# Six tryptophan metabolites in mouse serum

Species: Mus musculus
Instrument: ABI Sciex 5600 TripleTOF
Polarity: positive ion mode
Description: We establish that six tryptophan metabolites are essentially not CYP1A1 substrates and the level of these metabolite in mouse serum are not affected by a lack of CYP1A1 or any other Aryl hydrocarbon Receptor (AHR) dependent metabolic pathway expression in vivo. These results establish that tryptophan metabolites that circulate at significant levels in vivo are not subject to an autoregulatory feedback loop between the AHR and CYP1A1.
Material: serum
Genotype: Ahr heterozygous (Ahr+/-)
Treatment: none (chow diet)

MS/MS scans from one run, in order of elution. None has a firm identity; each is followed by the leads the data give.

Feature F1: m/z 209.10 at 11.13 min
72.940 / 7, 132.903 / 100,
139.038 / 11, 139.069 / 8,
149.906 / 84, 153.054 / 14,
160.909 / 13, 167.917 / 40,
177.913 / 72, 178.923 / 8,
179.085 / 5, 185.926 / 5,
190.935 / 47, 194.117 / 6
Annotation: Reads as inorganic or metal-containing ion.

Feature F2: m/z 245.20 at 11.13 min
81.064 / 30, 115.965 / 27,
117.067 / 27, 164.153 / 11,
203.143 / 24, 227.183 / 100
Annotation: Reads as inorganic or metal-containing ion. A better scan would help confirm this.

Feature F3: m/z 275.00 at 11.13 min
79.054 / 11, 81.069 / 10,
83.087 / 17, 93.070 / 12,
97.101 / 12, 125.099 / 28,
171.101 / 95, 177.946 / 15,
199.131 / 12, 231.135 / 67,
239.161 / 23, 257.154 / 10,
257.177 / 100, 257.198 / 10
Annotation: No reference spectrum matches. No confident formula.

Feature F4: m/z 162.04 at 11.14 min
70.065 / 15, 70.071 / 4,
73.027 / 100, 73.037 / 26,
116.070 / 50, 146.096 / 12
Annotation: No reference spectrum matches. No confident formula.

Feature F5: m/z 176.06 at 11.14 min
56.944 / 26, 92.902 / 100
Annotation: Reads as inorganic or metal-containing ion. A better scan would help confirm this.

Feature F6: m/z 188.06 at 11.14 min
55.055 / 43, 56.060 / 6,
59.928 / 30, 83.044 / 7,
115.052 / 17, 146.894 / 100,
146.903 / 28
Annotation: Reads as inorganic or metal-containing ion. A better scan would help confirm this.

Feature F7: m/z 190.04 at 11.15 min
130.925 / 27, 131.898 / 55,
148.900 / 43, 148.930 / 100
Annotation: Reads as inorganic or metal-containing ion. A better scan would help confirm this.

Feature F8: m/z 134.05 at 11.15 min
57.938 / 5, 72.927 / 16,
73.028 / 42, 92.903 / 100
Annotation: Reads as inorganic or metal-containing ion. A better scan would help confirm this.

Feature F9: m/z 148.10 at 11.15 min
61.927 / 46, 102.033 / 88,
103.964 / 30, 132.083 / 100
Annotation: Reads as inorganic or metal-containing ion. A better scan would help confirm this.

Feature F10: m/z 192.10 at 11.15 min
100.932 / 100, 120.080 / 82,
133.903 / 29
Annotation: Reads as inorganic or metal-containing ion. A better scan would help confirm this.

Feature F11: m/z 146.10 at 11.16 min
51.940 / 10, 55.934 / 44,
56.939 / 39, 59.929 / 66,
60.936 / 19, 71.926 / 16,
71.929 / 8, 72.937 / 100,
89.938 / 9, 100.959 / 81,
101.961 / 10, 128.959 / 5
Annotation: Reads as inorganic or metal-containing ion.

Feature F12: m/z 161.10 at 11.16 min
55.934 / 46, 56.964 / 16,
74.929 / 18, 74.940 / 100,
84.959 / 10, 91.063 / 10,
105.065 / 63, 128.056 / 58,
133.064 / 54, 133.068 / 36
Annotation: Reads as inorganic or metal-containing ion. A better scan would help confirm this.

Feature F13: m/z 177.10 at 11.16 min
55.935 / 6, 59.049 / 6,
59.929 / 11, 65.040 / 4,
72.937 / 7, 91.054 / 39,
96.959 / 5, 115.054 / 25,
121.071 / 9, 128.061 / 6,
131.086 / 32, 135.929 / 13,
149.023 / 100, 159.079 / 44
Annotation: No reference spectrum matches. No confident formula. By mass alone: 91.054 C7H7+, 59.049 C3H7O+.

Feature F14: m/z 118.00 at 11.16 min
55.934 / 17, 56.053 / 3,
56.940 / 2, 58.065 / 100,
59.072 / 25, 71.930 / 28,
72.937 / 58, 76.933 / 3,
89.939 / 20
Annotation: Reads as inorganic or metal-containing ion.

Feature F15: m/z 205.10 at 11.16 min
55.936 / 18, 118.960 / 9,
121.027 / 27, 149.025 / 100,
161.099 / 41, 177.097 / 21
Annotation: Reads as inorganic or metal-containing ion. A better scan would help confirm this.

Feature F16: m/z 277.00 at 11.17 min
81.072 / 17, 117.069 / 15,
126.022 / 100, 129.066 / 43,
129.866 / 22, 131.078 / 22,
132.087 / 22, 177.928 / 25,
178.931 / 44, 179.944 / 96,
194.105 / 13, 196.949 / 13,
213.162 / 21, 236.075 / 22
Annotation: Reads as inorganic or metal-containing ion. A better scan would help confirm this.

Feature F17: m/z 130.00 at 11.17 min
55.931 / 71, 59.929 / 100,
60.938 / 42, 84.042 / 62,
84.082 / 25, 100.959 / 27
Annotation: Reads as inorganic or metal-containing ion.

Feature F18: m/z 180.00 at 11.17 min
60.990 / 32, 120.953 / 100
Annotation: Reads as inorganic or metal-containing ion. A better scan would help confirm this.

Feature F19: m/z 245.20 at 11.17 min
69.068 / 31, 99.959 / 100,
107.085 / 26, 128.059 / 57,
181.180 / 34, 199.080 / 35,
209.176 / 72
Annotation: Reads as inorganic or metal-containing ion. A better scan would help confirm this.

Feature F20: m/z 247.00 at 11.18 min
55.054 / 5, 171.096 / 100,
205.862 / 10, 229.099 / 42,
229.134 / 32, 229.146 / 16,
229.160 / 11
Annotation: Reads as inorganic or metal-containing ion. A better scan would help confirm this.

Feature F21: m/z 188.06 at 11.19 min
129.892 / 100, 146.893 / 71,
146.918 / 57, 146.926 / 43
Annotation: Reads as inorganic or metal-containing ion. A better scan would help confirm this.

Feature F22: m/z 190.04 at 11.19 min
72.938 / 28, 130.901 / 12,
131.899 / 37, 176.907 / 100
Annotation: Reads as inorganic or metal-containing ion. A better scan would help confirm this.

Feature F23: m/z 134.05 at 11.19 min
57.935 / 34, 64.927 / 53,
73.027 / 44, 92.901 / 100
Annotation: Reads as inorganic or metal-containing ion. A better scan would help confirm this.

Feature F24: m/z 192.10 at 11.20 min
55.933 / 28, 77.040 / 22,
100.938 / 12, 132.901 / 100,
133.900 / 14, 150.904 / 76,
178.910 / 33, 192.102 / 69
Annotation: Reads as inorganic or metal-containing ion.

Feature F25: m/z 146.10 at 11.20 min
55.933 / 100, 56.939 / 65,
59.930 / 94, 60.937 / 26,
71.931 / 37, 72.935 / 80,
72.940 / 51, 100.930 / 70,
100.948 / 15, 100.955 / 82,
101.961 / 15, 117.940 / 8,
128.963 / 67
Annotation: Reads as inorganic or metal-containing ion.

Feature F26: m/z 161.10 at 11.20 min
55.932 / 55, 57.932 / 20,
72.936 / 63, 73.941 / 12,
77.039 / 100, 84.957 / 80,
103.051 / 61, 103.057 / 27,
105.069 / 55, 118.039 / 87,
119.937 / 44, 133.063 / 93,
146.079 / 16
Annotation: Reads as inorganic or metal-containing ion. A better scan would help confirm this.

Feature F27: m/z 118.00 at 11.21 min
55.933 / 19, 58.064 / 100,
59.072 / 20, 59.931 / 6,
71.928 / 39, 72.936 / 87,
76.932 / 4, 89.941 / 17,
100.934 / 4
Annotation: Reads as inorganic or metal-containing ion.

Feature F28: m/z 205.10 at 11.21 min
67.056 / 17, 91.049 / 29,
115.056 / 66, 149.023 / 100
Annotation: Reads as inorganic or metal-containing ion. A better scan would help confirm this.

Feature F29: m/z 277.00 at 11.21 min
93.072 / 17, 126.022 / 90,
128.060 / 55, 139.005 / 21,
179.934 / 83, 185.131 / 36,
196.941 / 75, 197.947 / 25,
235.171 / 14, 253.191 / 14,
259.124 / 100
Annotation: Reads as inorganic or metal-containing ion. A better scan would help confirm this.
